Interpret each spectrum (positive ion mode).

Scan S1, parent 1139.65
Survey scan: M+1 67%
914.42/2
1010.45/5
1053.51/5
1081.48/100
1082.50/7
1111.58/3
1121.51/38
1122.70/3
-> Ion formula probably C60H92KN8O11+. This ion alone may not settle the call. Retention time: 3105 s. Collision energy 35.

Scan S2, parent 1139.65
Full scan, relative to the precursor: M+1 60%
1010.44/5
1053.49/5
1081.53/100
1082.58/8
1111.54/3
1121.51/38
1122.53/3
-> Ion formula probably C60H92KN8O11+. This ion alone may not settle the call. Retention time: 3107 s. Collision energy 35.

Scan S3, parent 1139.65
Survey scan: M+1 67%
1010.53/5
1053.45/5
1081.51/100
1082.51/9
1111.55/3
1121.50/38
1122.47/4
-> Ion formula probably C60H92KN8O11+. This ion alone may not settle the call. Retention time: 3109 s. Collision energy 35.

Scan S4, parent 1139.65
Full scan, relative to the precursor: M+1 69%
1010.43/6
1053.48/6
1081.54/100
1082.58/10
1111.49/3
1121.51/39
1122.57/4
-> Ion formula probably C60H92KN8O11+. This ion alone may not settle the call. Retention time: 3111 s. Collision energy 35.

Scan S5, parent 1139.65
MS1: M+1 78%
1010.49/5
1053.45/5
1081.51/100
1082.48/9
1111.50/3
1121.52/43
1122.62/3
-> Ion formula probably C60H92KN8O11+. This ion alone may not settle the call. Retention time: 3112 s. Collision energy 35.

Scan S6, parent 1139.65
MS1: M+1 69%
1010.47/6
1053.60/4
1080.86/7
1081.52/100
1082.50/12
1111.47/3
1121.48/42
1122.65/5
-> Ion formula probably C60H92KN8O11+. This ion alone may not settle the call. Retention time: 3114 s. Collision energy 35.

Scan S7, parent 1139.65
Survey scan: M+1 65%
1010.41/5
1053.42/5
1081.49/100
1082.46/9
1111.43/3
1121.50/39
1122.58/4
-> Ion formula probably C60H92KN8O11+. This ion alone may not settle the call. Retention time: 3116 s. Collision energy 35.

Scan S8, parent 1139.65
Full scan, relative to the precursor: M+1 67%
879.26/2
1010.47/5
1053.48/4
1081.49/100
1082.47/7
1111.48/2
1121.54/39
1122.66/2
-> Ion formula probably C60H92KN8O11+. This ion alone may not settle the call. Retention time: 3118 s. Collision energy 35.

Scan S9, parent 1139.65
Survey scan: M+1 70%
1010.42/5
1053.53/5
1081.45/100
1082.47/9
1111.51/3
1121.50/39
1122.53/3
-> Ion formula probably C60H92KN8O11+. This ion alone may not settle the call. Retention time: 3120 s. Collision energy 35.

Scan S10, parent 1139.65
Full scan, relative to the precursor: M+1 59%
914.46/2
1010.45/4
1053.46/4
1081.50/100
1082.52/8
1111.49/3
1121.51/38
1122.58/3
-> Ion formula probably C60H92KN8O11+. This ion alone may not settle the call. Retention time: 3122 s. Collision energy 35.

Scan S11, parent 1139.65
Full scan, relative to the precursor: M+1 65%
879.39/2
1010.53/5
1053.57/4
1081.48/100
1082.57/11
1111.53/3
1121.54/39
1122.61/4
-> Ion formula probably C60H92KN8O11+. This ion alone may not settle the call. Retention time: 3137 s. Collision energy 35.

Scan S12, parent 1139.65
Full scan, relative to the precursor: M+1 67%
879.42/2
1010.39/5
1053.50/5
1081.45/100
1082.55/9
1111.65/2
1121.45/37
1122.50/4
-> Ion formula probably C60H92KN8O11+. This ion alone may not settle the call. Retention time: 3139 s. Collision energy 35.

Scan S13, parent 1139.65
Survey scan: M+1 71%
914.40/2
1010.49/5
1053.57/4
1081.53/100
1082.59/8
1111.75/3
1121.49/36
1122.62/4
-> Ion formula probably C60H92KN8O11+. This ion alone may not settle the call. Retention time: 3141 s. Collision energy 35.

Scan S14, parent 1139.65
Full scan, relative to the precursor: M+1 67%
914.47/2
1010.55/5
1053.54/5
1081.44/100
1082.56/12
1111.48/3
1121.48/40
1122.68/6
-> Ion formula probably C60H92KN8O11+. This ion alone may not settle the call. Retention time: 3142 s. Collision energy 35.

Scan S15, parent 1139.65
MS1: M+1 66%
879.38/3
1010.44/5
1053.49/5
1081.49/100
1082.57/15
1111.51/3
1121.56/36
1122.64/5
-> Ion formula probably C60H92KN8O11+. This ion alone may not settle the call. Retention time: 3144 s. Collision energy 35.

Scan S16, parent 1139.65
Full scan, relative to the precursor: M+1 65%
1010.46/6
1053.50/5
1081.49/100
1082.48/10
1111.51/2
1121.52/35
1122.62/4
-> Ion formula probably C60H92KN8O11+. This ion alone may not settle the call. Retention time: 3146 s. Collision energy 35.

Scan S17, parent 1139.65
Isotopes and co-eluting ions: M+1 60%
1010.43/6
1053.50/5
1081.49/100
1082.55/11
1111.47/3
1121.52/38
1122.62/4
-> Ion formula probably C60H92KN8O11+. This ion alone may not settle the call. Retention time: 3148 s. Collision energy 35.

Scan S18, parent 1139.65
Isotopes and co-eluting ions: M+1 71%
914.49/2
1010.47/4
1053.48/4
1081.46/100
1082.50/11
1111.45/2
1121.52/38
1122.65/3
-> Ion formula probably C60H92KN8O11+. This ion alone may not settle the call. Retention time: 3150 s. Collision energy 35.

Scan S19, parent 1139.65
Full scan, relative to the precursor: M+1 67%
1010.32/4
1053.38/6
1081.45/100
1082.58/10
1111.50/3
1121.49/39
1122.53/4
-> Ion formula probably C60H92KN8O11+. This ion alone may not settle the call. Retention time: 3152 s. Collision energy 35.

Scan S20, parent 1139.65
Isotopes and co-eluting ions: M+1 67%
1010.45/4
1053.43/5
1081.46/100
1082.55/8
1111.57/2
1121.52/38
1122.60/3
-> Ion formula probably C60H92KN8O11+. This ion alone may not settle the call. Retention time: 3154 s. Collision energy 35.

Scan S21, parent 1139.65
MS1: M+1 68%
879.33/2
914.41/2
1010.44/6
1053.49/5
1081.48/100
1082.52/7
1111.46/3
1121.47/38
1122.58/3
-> Ion formula probably C60H92KN8O11+. This ion alone may not settle the call. Retention time: 3155 s. Collision energy 35.

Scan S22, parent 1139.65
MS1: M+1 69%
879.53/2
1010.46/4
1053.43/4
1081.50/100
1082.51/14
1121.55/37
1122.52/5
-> Ion formula probably C60H92KN8O11+. This ion alone may not settle the call. Retention time: 3157 s. Collision energy 35.

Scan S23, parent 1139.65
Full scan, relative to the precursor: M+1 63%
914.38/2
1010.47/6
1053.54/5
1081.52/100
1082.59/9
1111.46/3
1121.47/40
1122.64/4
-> Ion formula probably C60H92KN8O11+. This ion alone may not settle the call. Retention time: 3159 s. Collision energy 35.

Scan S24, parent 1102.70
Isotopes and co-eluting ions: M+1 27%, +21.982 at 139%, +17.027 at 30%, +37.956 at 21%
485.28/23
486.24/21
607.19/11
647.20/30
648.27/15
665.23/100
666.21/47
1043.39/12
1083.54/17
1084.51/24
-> [M+H]+ of C60H92N8O11; a weak lead is Aureobasidin A, CCC(C)C1NC(=O)C2CCCN2C(=O)C(Cc2ccccc2)N(C)C(=O)C(Cc2ccccc2)NC(=O)C(C(C)C)N(C)C(=O)C(C(C)CC)OC(=O)C(C(C)(C)O)N(C)C(=O)C(CC(C)C)NC(=O)C(C(C)C)N(C)C1=O or something close to it. The selected precursor is its M+1 isotope peak. Retention time: 3302 s. Collision energy 35.

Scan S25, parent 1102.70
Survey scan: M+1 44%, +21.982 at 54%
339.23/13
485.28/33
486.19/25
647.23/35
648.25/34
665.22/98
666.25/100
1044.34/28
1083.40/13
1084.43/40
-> [M+H]+ of C60H92N8O11; a weak lead is Aureobasidin A, CCC(C)C1NC(=O)C2CCCN2C(=O)C(Cc2ccccc2)N(C)C(=O)C(Cc2ccccc2)NC(=O)C(C(C)C)N(C)C(=O)C(C(C)CC)OC(=O)C(C(C)(C)O)N(C)C(=O)C(CC(C)C)NC(=O)C(C(C)C)N(C)C1=O or something close to it. The selected precursor is its M+1 isotope peak. Retention time: 3304 s. Collision energy 35.

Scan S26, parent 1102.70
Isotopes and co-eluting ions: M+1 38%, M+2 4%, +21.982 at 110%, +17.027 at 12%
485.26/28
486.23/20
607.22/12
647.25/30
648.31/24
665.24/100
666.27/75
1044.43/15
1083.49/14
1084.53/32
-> [M+H]+ of C60H92N8O11; a weak lead is Aureobasidin A, CCC(C)C1NC(=O)C2CCCN2C(=O)C(Cc2ccccc2)N(C)C(=O)C(Cc2ccccc2)NC(=O)C(C(C)C)N(C)C(=O)C(C(C)CC)OC(=O)C(C(C)(C)O)N(C)C(=O)C(CC(C)C)NC(=O)C(C(C)C)N(C)C1=O or something close to it. The selected precursor is its M+1 isotope peak. Retention time: 3306 s. Collision energy 35.

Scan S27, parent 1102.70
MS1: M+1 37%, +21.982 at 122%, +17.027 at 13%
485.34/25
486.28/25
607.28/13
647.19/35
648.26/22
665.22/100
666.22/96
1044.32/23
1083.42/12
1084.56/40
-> [M+H]+ of C60H92N8O11; a weak lead is Aureobasidin A, CCC(C)C1NC(=O)C2CCCN2C(=O)C(Cc2ccccc2)N(C)C(=O)C(Cc2ccccc2)NC(=O)C(C(C)C)N(C)C(=O)C(C(C)CC)OC(=O)C(C(C)(C)O)N(C)C(=O)C(CC(C)C)NC(=O)C(C(C)C)N(C)C1=O or something close to it. The selected precursor is its M+1 isotope peak. Retention time: 3308 s. Collision energy 35.

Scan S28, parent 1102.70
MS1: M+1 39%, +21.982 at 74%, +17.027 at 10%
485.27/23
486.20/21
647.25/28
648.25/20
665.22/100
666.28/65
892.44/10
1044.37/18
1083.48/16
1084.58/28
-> [M+H]+ of C60H92N8O11; a weak lead is Aureobasidin A, CCC(C)C1NC(=O)C2CCCN2C(=O)C(Cc2ccccc2)N(C)C(=O)C(Cc2ccccc2)NC(=O)C(C(C)C)N(C)C(=O)C(C(C)CC)OC(=O)C(C(C)(C)O)N(C)C(=O)C(CC(C)C)NC(=O)C(C(C)C)N(C)C1=O or something close to it. The selected precursor is its M+1 isotope peak. Retention time: 3310 s. Collision energy 35.

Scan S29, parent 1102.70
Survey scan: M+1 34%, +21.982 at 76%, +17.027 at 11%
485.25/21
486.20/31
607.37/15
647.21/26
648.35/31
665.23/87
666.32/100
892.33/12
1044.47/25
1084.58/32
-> [M+H]+ of C60H92N8O11; a weak lead is Aureobasidin A, CCC(C)C1NC(=O)C2CCCN2C(=O)C(Cc2ccccc2)N(C)C(=O)C(Cc2ccccc2)NC(=O)C(C(C)C)N(C)C(=O)C(C(C)CC)OC(=O)C(C(C)(C)O)N(C)C(=O)C(CC(C)C)NC(=O)C(C(C)C)N(C)C1=O or something close to it. The selected precursor is its M+1 isotope peak. Retention time: 3312 s. Collision energy 35.

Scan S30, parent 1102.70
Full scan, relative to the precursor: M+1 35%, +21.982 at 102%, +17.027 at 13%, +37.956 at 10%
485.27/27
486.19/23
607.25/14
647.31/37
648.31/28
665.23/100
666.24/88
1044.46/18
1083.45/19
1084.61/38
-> [M+H]+ of C60H92N8O11; a weak lead is Aureobasidin A, CCC(C)C1NC(=O)C2CCCN2C(=O)C(Cc2ccccc2)N(C)C(=O)C(Cc2ccccc2)NC(=O)C(C(C)C)N(C)C(=O)C(C(C)CC)OC(=O)C(C(C)(C)O)N(C)C(=O)C(CC(C)C)NC(=O)C(C(C)C)N(C)C1=O or something close to it. The selected precursor is its M+1 isotope peak. Retention time: 3314 s. Collision energy 35.

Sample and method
Species named by the depositors: Spinacia oleracea
Acquired on: LTQ-FT (Thermo Fisher Scientific)
Sample: tissue: leaf; cultivar: Nihon; organism: Spinacia oleracea
